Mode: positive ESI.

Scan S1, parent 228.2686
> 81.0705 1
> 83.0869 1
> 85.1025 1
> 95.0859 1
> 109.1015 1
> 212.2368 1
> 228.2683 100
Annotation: Composition C15H34N+; not identified further. Eluted at 299 s.

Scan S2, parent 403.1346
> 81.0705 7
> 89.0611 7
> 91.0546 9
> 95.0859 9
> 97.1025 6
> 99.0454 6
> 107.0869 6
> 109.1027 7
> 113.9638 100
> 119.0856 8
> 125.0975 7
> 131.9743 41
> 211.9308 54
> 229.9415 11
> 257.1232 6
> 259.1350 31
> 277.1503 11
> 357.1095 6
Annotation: Reads as iron adduct ion (FeC16H31N2O4S+). This scan alone may not settle the call. Eluted at 299 s.

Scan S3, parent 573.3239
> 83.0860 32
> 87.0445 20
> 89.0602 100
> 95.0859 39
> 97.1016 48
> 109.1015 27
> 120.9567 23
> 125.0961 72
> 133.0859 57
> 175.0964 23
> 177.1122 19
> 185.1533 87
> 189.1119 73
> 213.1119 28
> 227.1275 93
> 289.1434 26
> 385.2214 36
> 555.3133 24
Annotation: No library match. Candidate ion formulas, none certain: C27H50NaO11+, score 0.64. If right, neutral C27H50O11, [M+Na]+. If C27H50NaO11+: fragment formulas: 555.3133 C27H48NaO10+, 289.1434 C17H21O4+, 227.1275 C12H19O4+, 213.1119 C11H17O4+, 189.1119 C9H17O4+, 185.1533 C11H21O2+, 175.0964 C8H15O4+, 125.0961 C8H13O+, 109.1015 C8H13+, 97.1016 C7H13+, 95.0859 C7H11+, 89.0602 C4H9O2+, 87.0445 C4H7O2+, 83.0860 C6H11+. Eluted at 299 s.

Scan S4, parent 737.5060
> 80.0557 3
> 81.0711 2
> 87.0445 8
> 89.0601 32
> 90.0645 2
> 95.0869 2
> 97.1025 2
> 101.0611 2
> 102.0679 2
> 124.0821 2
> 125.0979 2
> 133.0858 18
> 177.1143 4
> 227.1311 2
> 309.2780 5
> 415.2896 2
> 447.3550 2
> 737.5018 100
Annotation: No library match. Formula: undetermined. Small ions: 89.0601 C4H9O2+, 87.0445 C4H7O2+. Commonly read as 89.0601 (polyethylene glycol unit), though other structures fit. Eluted at 299 s.

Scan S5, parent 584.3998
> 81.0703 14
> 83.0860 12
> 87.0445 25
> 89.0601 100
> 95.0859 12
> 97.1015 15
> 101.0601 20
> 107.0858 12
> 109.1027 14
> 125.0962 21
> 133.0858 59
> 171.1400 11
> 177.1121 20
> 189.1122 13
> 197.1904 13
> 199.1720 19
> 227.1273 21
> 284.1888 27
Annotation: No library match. Formula: undetermined. Small ions: 125.0962 C8H13O+, 107.0858 C8H11+, 101.0601 C5H9O2+, 97.1015 C7H13+, 95.0859 C7H11+, 89.0601 C4H9O2+, 87.0445 C4H7O2+, 83.0860 C6H11+, 81.0703 C6H9+. Commonly read as 89.0601 (polyethylene glycol unit), though other structures fit. Eluted at 300 s.

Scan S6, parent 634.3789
> 83.0860 19 <C6H11+>
> 89.0601 59 <C4H9O2+>
> 97.1016 40 <C7H13+>
> 125.0961 57 <C8H13O+>
> 133.0859 32
> 153.0910 19 <C9H13O2+>
> 189.1119 65 <C9H17O4+>
> 203.1275 27 <C10H19O4+>
> 213.1119 30 <C11H17O4+>
> 227.1274 100 <C12H19O4+>
> 241.1429 41
> 255.1586 33 <C14H23O4+>
> 401.2161 19
> 411.2372 58 <C22H35O7+>
> 415.2314 25
> 429.2473 54
> 581.3302 34
> 599.3409 31
Annotation: Best ion formula, uncertain: C31H56NO12+. Eluted at 300 s.

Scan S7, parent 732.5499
> 85.1016 6 <C6H13+>
> 87.0445 23 <C4H7O2+>
> 89.0602 100 <C4H9O2+>
> 95.0858 5 <C7H11+>
> 97.1016 6 <C7H13+>
> 99.0808 6 <C6H11O+>
> 101.0601 5 <C5H9O2+>
> 115.0755 15 <C6H11O2+>
> 117.0911 91 <C6H13O2+>
> 118.0862 6
> 118.0946 6
> 131.0702 5 <C6H11O3+>
> 133.0858 59
> 175.1328 32 <C9H19O3+>
> 177.1119 17
> 233.1745 13 <C12H25O4+>
> 309.2783 14 <C20H37O2+>
> 447.3466 8
Annotation: [M+NH4]+ of C36H74O13; best candidate, uncertain: PPG (12), CC(O)COC(C)COC(C)COC(C)COC(C)COC(C)COC(C)COC(C)COC(C)COC(C)COC(C)COC(C)CO. Class: Organooxygen compounds. Eluted at 300 s.
Candidates for C36H74O13 [M+NH4]+, with the chance of each: PPG (12), CC(O)COC(C)COC(C)COC(C)COC(C)COC(C)COC(C)COC(C)COC(C)COC(C)COC(C)COC(C)CO: 0.66 | OCCCOCCCOCCCOCCCOCCCOCCCOCCCOCCCOCCCOCCCOCCCOCCCO: 0.05 | none of these: 0.29

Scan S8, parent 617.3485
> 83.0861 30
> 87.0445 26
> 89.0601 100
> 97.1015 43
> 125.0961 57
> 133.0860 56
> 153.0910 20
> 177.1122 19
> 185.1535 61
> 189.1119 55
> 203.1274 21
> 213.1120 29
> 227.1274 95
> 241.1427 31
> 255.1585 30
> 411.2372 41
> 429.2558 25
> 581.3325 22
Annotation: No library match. Formula: undetermined. Small ions: 125.0961 C8H13O+, 97.1015 C7H13+, 89.0601 C4H9O2+, 87.0445 C4H7O2+, 83.0861 C6H11+. Commonly read as 89.0601 (polyethylene glycol unit), though other structures fit. Eluted at 301 s.

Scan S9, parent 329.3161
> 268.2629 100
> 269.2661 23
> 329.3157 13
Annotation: Composition C19H41N2O2+; not identified further. Eluted at 301 s.

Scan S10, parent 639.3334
> 80.0549 7
> 81.0704 12 <C6H9+>
> 83.0863 7 <C6H11+>
> 87.0445 22 <C4H7O2+>
> 89.0602 99 <C4H9O2+>
> 95.0860 10 <C7H11+>
> 97.1015 8 <C7H13+>
> 102.0678 8
> 125.0962 10 <C8H13O+>
> 133.0859 54
> 177.1121 14
> 211.0937 11 <C9H16NaO4+>
> 227.1275 10 <C12H19O4+>
> 309.2839 11
> 337.2734 12 <C21H37O3+>
> 343.1305 13
> 451.2288 12
> 639.3334 100 <C31H52NaO12+ (precursor)>
Annotation: Best ion formula, uncertain: C31H52NaO12+. Eluted at 301 s.

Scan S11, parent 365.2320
> 79.0547 15 <C6H7+>
> 81.0704 23 <C6H9+>
> 91.0546 13 <C7H7+>
> 93.0703 21 <C7H9+>
> 95.0859 24 <C7H11+>
> 107.0859 23 <C8H11+>
> 109.1014 10 <C8H13+>
> 119.0858 13 <C9H11+>
> 121.1013 30 <C9H13+>
> 131.0855 12 <C10H11+>
> 133.1012 13
> 135.1183 22
> 145.1009 12 <C11H13+>
> 147.1166 12 <C11H15+>
> 263.1995 14
> 273.1843 11
> 291.1951 23 <C18H27O3+ loss of C3H6O2>
> 365.2315 100 <C21H33O5+ (precursor)>
Annotation: Composition C21H33O5+; not identified further. This scan alone may not settle the call. Eluted at 302 s.

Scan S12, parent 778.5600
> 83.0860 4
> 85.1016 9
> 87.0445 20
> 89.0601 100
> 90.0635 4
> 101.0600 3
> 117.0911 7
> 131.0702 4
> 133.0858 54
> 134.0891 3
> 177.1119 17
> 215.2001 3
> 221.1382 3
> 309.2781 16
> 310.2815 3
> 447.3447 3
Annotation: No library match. Formula: undetermined. Small ions: 117.0911 C6H13O2+, 89.0601 C4H9O2+, 87.0445 C4H7O2+, 85.1016 C6H13+. Commonly read as 89.0601 (polyethylene glycol unit), though other structures fit. Eluted at 303 s.

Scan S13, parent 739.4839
> 80.0549 3
> 81.0704 3 <C6H9+>
> 83.0860 2 <C6H11+>
> 87.0445 10 <C4H7O2+>
> 89.0601 41 <C4H9O2+>
> 95.0861 2 <C7H11+>
> 97.1016 2 <C7H13+>
> 101.0600 4 <C5H9O2+>
> 102.0680 3
> 109.1016 2 <C8H13+>
> 113.0600 2 <C6H9O2+>
> 131.0702 2 <C6H11O3+>
> 133.0859 23
> 177.1119 8
> 309.2781 12 <C18H38NaO2+>
> 310.2812 3
> 447.3468 2
> 739.4814 100 <C35H72NaO14+ (precursor)>
Annotation: C35H72NaO14+; most likely C35H72O14 as [M+Na]+. No structure assigned. This ion alone may not settle the call. Eluted at 303 s.

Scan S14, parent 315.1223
> 105.0337 20 <C7H5O+>
> 149.0595 100 <C9H9O2+>
> 150.0627 12
Annotation: Likely Diethylene glycol dibenzoate, O=C(OCCOCCOC(=O)c1ccccc1)c1ccccc1 or a close isomer (C18H18O5, [M+H]+). Eluted at 303 s.
Candidates for C18H18O5 [M+H]+, with the chance of each: Diethylene glycol dibenzoate, O=C(OCCOCCOC(=O)c1ccccc1)c1ccccc1: 0.42 | none of these: 0.58

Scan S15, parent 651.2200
> 89.0601 9
> 133.0858 5
> 337.1040 100 <C18H18NaO5+>
> 338.1073 23
Annotation: Best ion formula, uncertain: C36H36NaO10+. Eluted at 304 s.

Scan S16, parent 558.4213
> 85.1017 18 <C6H13+>
> 87.0445 7 <C4H7O2+>
> 89.0601 100 <C4H9O2+>
> 90.0634 4
> 117.0911 7 <C6H13O2+>
> 127.1481 4
> 133.0859 53
> 134.0891 4
> 171.1741 4 <C11H23O+>
> 177.1119 19
> 215.2002 9 <C13H27O2+>
> 221.1381 4
> 259.2263 6 <C15H31O3+>
> 415.2527 3
> 447.3460 3
> 541.3941 7 <C27H57O10+ loss of NH3>
> 558.4200 3 <C27H60NO10+ (precursor)>
Annotation: [M+NH4]+ of C27H56O10; best candidate, uncertain: CCCCCCCCCOCCOCCOCCOCCOCCOCCOCCOCCOCCO. Eluted at 304 s.
Candidates for C27H56O10 [M+NH4]+, with the chance of each: CCCCCCCCCOCCOCCOCCOCCOCCOCCOCCOCCOCCO: 0.70 | none of these: 0.30

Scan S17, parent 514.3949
> 85.1016 19 <C6H13+>
> 87.0445 5 <C4H7O2+>
> 89.0601 100 <C4H9O2+>
> 90.0634 5
> 117.0911 6 <C6H13O2+>
> 127.1481 4
> 133.0858 58
> 134.0892 4
> 171.1741 4 <C11H23O+>
> 177.1118 20
> 215.2002 10 <C13H27O2+>
> 221.1376 3
> 259.2262 6
> 371.2269 6 <C16H35O9+>
> 497.3677 11 <C25H53O9+ loss of NH3>
> 498.3716 4
Annotation: [M+NH4]+ of C25H52O9; best candidate, uncertain: CCCCCCCCCOCCOCCOCCOCCOCCOCCOCCOCCO. Class: Organooxygen compounds. Eluted at 304 s.
Candidates for C25H52O9 [M+NH4]+, with the chance of each: CCCCCCCCCOCCOCCOCCOCCOCCOCCOCCOCCO: 0.65 | none of these: 0.35

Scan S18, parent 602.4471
> 83.0860 6 <C6H11+>
> 85.1016 17 <C6H13+>
> 87.0445 10 <C4H7O2+>
> 89.0601 100 <C4H9O2+>
> 97.1015 14 <C7H13+>
> 109.1013 10 <C8H13+>
> 117.0911 9 <C6H13O2+>
> 125.0961 24 <C8H13O+>
> 133.0858 56
> 171.1013 6 <C9H15O3+>
> 177.1119 18
> 189.1118 27 <C9H17O4+>
> 215.2002 8 <C13H27O2+>
> 227.1273 46 <C12H19O4+>
> 397.2204 14
> 399.2370 24
> 415.2301 11
> 569.3311 14
Annotation: Best ion formula, uncertain: C29H64NO11+. Eluted at 304 s.
Candidates for C29H60O11 [M+NH4]+, with the chance of each: CCCCCCCCCOCCOCCOCCOCCOCCOCCOCCOCCOCCOCCO: 0.38 | none of these: 0.62

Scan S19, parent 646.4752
> 85.1016 12 <C6H13+>
> 87.0445 14 <C4H7O2+>
> 89.0601 100 <C4H9O2+>
> 97.1015 9 <C7H13+>
> 117.0911 7 <C6H13O2+>
> 125.0961 13 <C8H13O+>
> 133.0858 53
> 177.1119 18
> 189.1118 13 <C9H17O4+>
> 227.1273 22 <C12H19O4+>
> 255.1584 11
> 309.2781 12
> 397.2207 6
> 415.2312 8
> 425.2526 14
> 443.2634 11
> 595.3468 7
> 613.3569 7
Annotation: [M+NH4]+ of C31H64O12; a weak lead is CCCCCCCCCOCCOCCOCCOCCOCCOCCOCCOCCOCCOCCOCCO or something close to it. Eluted at 304 s.
Candidates for C31H64O12 [M+NH4]+, with the chance of each: CCCCCCCCCOCCOCCOCCOCCOCCOCCOCCOCCOCCOCCOCCO: 0.36 | none of these: 0.64

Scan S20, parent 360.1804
> 81.0705 21 <C6H9+>
> 87.0445 43 <C4H7O2+>
> 89.0602 27
> 91.0556 28
> 95.0869 26
> 97.1016 16 <C7H13+>
> 106.0502 38 <C3H8NO3+>
> 107.0859 14 <C8H11+>
> 109.1014 25 <C8H13+>
> 115.0391 55 <C5H7O3+>
> 121.1012 18 <C9H13+>
> 132.1018 57 <C6H14NO2+>
> 149.0596 100 <C9H9O2+>
> 150.0629 24
> 191.1791 16 <C14H23+>
> 209.1898 26
> 227.1999 28
> 255.2311 42
Annotation: C20H26NO5+; most likely C20H25NO5 as [M+H]+. No structure assigned. Eluted at 305 s.

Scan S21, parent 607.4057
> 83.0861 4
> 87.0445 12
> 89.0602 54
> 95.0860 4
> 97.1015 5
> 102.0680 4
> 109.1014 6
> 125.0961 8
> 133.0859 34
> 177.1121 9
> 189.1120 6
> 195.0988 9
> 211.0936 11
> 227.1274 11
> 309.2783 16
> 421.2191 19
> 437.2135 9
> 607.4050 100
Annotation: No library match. Formula: undetermined. Small ions: 125.0961 C8H13O+, 109.1014 C8H13+, 97.1015 C7H13+, 95.0860 C7H11+, 89.0602 C4H9O2+, 87.0445 C4H7O2+, 83.0861 C6H11+. Commonly read as 89.0602 (polyethylene glycol unit), though other structures fit. Eluted at 305 s.

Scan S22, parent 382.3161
> 81.0705 5 <C6H9+>
> 83.0860 4
> 85.1016 21 <C6H13+>
> 88.0770 4
> 89.0601 100 <C4H9O2+>
> 90.0644 5
> 95.0869 7
> 106.0866 6
> 109.1013 5 <C8H13+>
> 133.0859 55
> 134.0911 4
> 135.0441 6
> 177.1119 13
> 215.2004 7
> 239.1484 25 <C10H23O6+>
> 343.1309 21
> 365.2890 36 <C19H41O6+ loss of NH3>
> 366.2957 13
Annotation: [M+NH4]+ of C19H40O6; a weak lead is 3,6,9,12,15-Pentaoxatetracosan-1-ol, CCCCCCCCCOCCOCCOCCOCCOCCO or something close to it. Class: Organooxygen compounds. Eluted at 305 s.
Candidates for C19H40O6 [M+NH4]+, with the chance of each: 3,6,9,12,15-Pentaoxatetracosan-1-ol, CCCCCCCCCOCCOCCOCCOCCOCCO: 0.32 | none of these: 0.68

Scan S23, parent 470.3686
> 85.1017 22 <C6H13+>
> 87.0445 5 <C4H7O2+>
> 89.0602 100 <C4H9O2+>
> 90.0634 4
> 95.0859 4
> 117.0911 5 <C6H13O2+>
> 127.1481 3
> 133.0859 57
> 134.0892 4
> 171.1742 4 <C11H23O+>
> 177.1120 20
> 215.2001 8 <C13H27O2+>
> 221.1365 4
> 259.2258 5
> 327.2008 8 <C14H31O8+>
> 447.3456 3
> 453.3419 16 <C23H49O8+ loss of NH3>
> 454.3463 5
Annotation: [M+NH4]+ of C23H48O8; best candidate, uncertain: CCCCCCCCCOCCOCCOCCOCCOCCOCCOCCO. Eluted at 306 s.
Candidates for C23H48O8 [M+NH4]+, with the chance of each: CCCCCCCCCOCCOCCOCCOCCOCCOCCOCCO: 0.61 | none of these: 0.39

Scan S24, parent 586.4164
> 89.0601 20 <C4H9O2+>
> 97.1014 4 <C7H13+>
> 109.1013 3
> 125.0960 7 <C8H13O+>
> 133.0858 12
> 177.1119 4
> 189.1119 7 <C9H17O4+>
> 199.1689 100 <C12H23O2+>
> 200.1723 15
> 227.1273 10 <C12H19O4+>
> 399.2371 5
Annotation: [M+NH4]+ of C28H56O11, probably CCCCCCCCCC(=O)OCCOCCOCCOCCOCCOCCOCCOCCOCCO. Eluted at 306 s.
Candidates for C28H56O11 [M+NH4]+, with the chance of each: CCCCCCCCCC(=O)OCCOCCOCCOCCOCCOCCOCCOCCOCCO: 0.74 | none of these: 0.26

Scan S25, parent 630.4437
> 87.0445 6 <C4H7O2+>
> 89.0601 38 <C4H9O2+>
> 97.1015 4
> 125.0961 5 <C8H13O+>
> 133.0858 23
> 177.1119 7
> 189.1118 5 <C9H17O4+>
> 199.1690 100 <C12H23O2+>
> 200.1723 14
> 227.1273 7 <C12H19O4+>
> 255.1585 4
> 309.2781 9
> 425.2524 4
Annotation: [M+NH4]+ of C30H60O12; best candidate, uncertain: CCCCCCCCCC(=O)OCCOCCOCCOCCOCCOCCOCCOCCOCCOCCO. Eluted at 306 s.
Candidates for C30H60O12 [M+NH4]+, with the chance of each: CCCCCCCCCC(=O)OCCOCCOCCOCCOCCOCCOCCOCCOCCOCCO: 0.60 | none of these: 0.40

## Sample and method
Listed for the study as a whole: Homo sapiens, environmental samples
MS platform: Orbitrap (Q-Exactive)
Study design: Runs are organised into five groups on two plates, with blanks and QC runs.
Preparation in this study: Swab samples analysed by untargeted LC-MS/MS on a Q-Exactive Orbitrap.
Material: swab
